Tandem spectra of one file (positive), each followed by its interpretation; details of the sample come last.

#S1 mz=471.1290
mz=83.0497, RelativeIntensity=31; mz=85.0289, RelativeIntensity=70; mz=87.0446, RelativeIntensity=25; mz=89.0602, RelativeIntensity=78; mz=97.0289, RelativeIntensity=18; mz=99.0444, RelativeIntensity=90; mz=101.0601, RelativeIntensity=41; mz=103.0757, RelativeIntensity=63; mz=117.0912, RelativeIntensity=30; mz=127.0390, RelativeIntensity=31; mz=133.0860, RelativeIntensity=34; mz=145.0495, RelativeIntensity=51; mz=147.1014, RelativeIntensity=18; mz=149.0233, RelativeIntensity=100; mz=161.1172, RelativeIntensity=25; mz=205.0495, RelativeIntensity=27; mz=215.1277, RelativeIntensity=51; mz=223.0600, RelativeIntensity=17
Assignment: Tentative formulas, best first: C24H23O10+ (100% of fragment height). If C24H23O10+: assigned ions: 223.0600 C11H11O5+, 205.0495 C11H9O4+, 149.0233 C8H5O3+, 145.0495 C6H9O4+, 127.0390 C6H7O3+, 117.0912 C6H13O2+, 103.0757 C5H11O2+, 101.0601 C5H9O2+, 99.0444 C5H7O2+, 97.0289 C5H5O2+, 89.0602 C4H9O2+, 87.0446 C4H7O2+, 85.0289 C4H5O2+, 83.0497 C5H7O+. RT 200 s.

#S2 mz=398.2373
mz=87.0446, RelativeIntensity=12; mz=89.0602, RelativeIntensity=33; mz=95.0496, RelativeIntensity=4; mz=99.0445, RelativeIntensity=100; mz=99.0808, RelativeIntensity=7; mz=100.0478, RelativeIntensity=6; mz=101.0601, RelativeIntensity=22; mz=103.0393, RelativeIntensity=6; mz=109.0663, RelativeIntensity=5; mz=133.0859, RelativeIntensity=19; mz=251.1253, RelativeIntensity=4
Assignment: Tentative formulas, best first: C17H36NO9+ (82% of fragment height). By mass alone: 103.0393 C4H7O3+, 101.0601 C5H9O2+, 99.0808 C6H11O+, 99.0445 C5H7O2+, 89.0602 C4H9O2+, 87.0446 C4H7O2+. Possible markers: 89.0602 (polyethylene glycol unit). RT 161 s.

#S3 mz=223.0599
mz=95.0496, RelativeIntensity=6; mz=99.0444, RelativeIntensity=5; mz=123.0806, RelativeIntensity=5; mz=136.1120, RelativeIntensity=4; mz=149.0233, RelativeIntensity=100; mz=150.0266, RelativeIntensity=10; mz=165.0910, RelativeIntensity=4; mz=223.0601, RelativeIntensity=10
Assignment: Ion C11H11O5+, likely [M+H]+ of C11H10O5; structure open. RT 111 s.
Possible structures for C11H10O5 [M+H]+ (probability): 2-(oxiran-2-ylmethoxycarbonyl)benzoic acid, O=C(O)c1ccccc1C(=O)OCC1CO1 8%; 4-hydroxy-4,5-dihydro-3H-2,6-benzodioxonine-1,7-dione, O=C1OCC(O)COC(=O)c2ccccc21 6%; something else 86%
Peak formulas, by exact mass: 95.0496 C6H7O+; 99.0444 C5H7O2+; 123.0806 C8H11O+; 149.0233 C8H5O3+; 223.0601 precursor

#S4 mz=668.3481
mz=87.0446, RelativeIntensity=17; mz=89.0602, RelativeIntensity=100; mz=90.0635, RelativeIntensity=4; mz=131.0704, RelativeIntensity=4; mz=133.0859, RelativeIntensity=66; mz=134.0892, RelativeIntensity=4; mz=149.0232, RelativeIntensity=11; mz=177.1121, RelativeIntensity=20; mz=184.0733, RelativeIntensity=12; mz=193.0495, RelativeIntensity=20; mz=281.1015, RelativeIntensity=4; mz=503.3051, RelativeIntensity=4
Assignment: Tentative formulas, best first: C30H54NO15+ (91% of fragment height). If C30H54NO15+: fragment formulas: 503.3051 C22H47O12+, 281.1015 C14H17O6+, 193.0495 C10H9O4+, 177.1121 C8H17O4+, 149.0232 C8H5O3+, 131.0704 C6H11O3+, 89.0602 C4H9O2+, 87.0446 C4H7O2+. RT 192 s.

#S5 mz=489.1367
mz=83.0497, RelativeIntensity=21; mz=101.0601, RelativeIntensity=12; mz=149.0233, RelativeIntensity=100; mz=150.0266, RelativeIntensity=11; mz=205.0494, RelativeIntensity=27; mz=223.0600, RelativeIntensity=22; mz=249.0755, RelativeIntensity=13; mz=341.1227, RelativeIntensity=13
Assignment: Tentative formulas, best first: C19H25N2O13+ (97% of fragment height). By mass alone: 101.0601 C5H9O2+, 83.0497 C5H7O+. RT 200 s.

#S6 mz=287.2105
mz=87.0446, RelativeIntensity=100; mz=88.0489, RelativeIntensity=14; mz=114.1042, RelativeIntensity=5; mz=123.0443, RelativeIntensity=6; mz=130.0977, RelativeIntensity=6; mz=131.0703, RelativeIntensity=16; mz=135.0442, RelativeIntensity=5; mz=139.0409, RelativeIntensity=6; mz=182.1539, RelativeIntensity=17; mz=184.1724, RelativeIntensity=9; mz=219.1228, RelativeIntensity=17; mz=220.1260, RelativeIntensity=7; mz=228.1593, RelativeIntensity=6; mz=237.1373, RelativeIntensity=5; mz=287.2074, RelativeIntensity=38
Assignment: By mass alone: 87.0446 C4H7O2+. RT 67 s.

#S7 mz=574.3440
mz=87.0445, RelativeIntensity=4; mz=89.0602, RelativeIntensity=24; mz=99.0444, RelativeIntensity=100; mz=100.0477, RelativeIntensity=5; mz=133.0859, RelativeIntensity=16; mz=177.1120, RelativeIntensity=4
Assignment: Likely C=CC(=O)OCCOCCOCCOCCOCCOCCOCCOCCOCCOCCOCCO (C25H48O13, [M+NH4]+). Class: Carboxylic acids and derivatives. RT 178 s.
Possible structures for C25H48O13 [M+NH4]+ (probability): C=CC(=O)OCCOCCOCCOCCOCCOCCOCCOCCOCCOCCOCCO 74%; something else 26%
Peak formulas, by exact mass: 87.0445 C4H7O2+; 89.0602 C4H9O2+; 99.0444 C5H7O2+; 177.1120 C8H17O4+

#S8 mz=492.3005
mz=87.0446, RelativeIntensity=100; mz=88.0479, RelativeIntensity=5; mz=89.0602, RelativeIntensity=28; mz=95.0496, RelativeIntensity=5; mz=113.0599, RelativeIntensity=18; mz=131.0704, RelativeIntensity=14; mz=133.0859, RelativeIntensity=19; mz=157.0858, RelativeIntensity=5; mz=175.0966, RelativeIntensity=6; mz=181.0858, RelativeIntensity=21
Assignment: [M+NH4]+ of C20H42O12; a weak lead is OCCOCCOCCOCCOCCOOCCOCCOCCOCCOCCO or something close to it. Class: Organooxygen compounds. RT 130 s.
Possible structures for C20H42O12 [M+NH4]+ (probability): OCCOCCOCCOCCOCCOOCCOCCOCCOCCOCCO 20%; something else 80%
Peak formulas, by exact mass: 87.0446 C4H7O2+; 89.0602 C4H9O2+; 95.0496 C6H7O+; 113.0599 C6H9O2+; 131.0704 C6H11O3+; 157.0858 C8H13O3+; 175.0966 C8H15O4+; 181.0858 C10H13O3+

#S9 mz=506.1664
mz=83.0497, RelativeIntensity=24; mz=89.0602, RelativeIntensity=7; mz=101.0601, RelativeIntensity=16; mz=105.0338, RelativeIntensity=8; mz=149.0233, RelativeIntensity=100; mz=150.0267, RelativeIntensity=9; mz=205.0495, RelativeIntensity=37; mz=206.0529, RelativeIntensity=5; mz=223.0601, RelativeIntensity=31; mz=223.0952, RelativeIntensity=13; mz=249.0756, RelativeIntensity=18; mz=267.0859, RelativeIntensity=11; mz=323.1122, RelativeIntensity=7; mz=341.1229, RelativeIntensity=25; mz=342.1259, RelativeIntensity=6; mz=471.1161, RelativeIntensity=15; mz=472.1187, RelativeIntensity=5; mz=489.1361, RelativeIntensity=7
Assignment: Ion C24H28NO11+, likely [M+NH4]+ of C24H24O11; structure open. RT 200 s.
Peak formulas, by exact mass: 83.0497 C5H7O+; 89.0602 C4H9O2+; 101.0601 C5H9O2+; 105.0338 C7H5O+; 149.0233 C8H5O3+; 205.0495 C11H9O4+; 223.0601 C11H11O5+; 249.0756 C13H13O5+; 267.0859 C13H15O6+; 323.1122 C16H19O7+; 341.1229 C16H21O8+

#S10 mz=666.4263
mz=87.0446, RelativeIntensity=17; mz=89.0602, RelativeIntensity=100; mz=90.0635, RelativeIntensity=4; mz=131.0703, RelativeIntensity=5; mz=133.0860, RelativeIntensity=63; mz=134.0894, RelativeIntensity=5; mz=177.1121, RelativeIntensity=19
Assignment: Ion C29H64NO15+, likely [M+NH4]+ of C29H60O15; structure open. Class: Organooxygen compounds. RT 163 s.
Possible structures for C29H60O15 [M+NH4]+ (probability): COCCOCCOCCOCCOCCOCCOCCOCCOCCOCCOCCOCCOCCOCCO 16%; OCCOCCOCCOCCOCCOCCOCCCOCCOCCOCCOCCOCCOCCOCCO (in silico) 6%; something else 78%
Peak formulas, by exact mass: 87.0446 C4H7O2+; 89.0602 C4H9O2+; 131.0703 C6H11O3+; 177.1121 C8H17O4+

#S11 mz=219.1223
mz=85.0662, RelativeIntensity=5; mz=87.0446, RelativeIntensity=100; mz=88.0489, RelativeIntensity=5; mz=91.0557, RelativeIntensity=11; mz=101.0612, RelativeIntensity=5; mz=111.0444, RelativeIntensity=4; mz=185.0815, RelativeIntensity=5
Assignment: Ion C10H19O5+, likely [M+H]+ of C10H18O5; structure open. RT 69 s.
Peak formulas, by exact mass: 87.0446 C4H7O2+; 111.0444 C6H7O2+; 185.0815 C9H13O4+

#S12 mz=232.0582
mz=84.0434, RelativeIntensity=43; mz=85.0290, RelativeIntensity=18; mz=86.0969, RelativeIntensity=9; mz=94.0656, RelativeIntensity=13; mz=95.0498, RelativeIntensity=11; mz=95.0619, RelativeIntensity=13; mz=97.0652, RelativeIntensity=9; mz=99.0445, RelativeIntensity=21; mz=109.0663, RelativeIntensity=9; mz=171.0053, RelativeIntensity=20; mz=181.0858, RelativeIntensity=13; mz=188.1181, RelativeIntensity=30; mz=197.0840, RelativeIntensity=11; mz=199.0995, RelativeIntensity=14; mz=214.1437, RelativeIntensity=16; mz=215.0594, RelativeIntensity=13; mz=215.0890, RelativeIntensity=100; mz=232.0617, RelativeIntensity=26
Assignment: Ion formula probably C10H11NNaO4+. Another ion of the same compound would help confirm this. RT 44 s.

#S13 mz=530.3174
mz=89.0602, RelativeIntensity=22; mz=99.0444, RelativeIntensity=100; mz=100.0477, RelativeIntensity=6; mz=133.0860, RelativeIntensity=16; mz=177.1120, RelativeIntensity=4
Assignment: Tentatively C=CC(=O)OCCOCCOCCOCCOCCOCCOCCOCCOCCOCCO (C23H44O12, [M+NH4]+). Class: Carboxylic acids and derivatives. RT 175 s.
Possible structures for C23H44O12 [M+NH4]+ (probability): C=CC(=O)OCCOCCOCCOCCOCCOCCOCCOCCOCCOCCO 64%; something else 36%
Peak formulas, by exact mass: 89.0602 C4H9O2+; 99.0444 C5H7O2+; 177.1120 C8H17O4+

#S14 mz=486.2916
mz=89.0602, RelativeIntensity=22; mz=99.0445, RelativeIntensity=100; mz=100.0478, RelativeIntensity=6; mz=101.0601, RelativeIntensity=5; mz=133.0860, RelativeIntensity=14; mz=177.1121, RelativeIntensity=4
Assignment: Tentatively C=CC(=O)OCCOCCOCCOCCOCCOCCOCCOCCOCCO (C21H40O11, [M+NH4]+). Class: Carboxylic acids and derivatives. RT 171 s.
Possible structures for C21H40O11 [M+NH4]+ (probability): C=CC(=O)OCCOCCOCCOCCOCCOCCOCCOCCOCCO 66%; COC=C(C)C(=O)OCCOCCOCCOCCOCCOCCOCCOCCO 6%; something else 28%
Peak formulas, by exact mass: 89.0602 C4H9O2+; 99.0445 C5H7O2+; 101.0601 C5H9O2+; 177.1121 C8H17O4+

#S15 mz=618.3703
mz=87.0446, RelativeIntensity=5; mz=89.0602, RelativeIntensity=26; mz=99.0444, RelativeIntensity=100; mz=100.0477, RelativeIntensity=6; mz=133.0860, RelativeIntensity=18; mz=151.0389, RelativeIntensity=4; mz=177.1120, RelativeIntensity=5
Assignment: Tentatively C=CC(=O)OCCOCCOCCOCCOCCOCCOCCOCCOCCOCCOCCOCCO (C27H52O14, [M+NH4]+). Class: Carboxylic acids and derivatives. RT 182 s.
Possible structures for C27H52O14 [M+NH4]+ (probability): C=CC(=O)OCCOCCOCCOCCOCCOCCOCCOCCOCCOCCOCCOCCO 50%; something else 50%
Peak formulas, by exact mass: 87.0446 C4H7O2+; 89.0602 C4H9O2+; 99.0444 C5H7O2+; 151.0389 C8H7O3+; 177.1120 C8H17O4+

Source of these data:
Listed for the study as a whole: Homo sapiens, environmental samples
Acquired on: Orbitrap (Q-Exactive)
Study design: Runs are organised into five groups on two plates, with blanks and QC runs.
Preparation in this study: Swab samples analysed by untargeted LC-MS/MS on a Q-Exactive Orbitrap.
Sample: material: swab
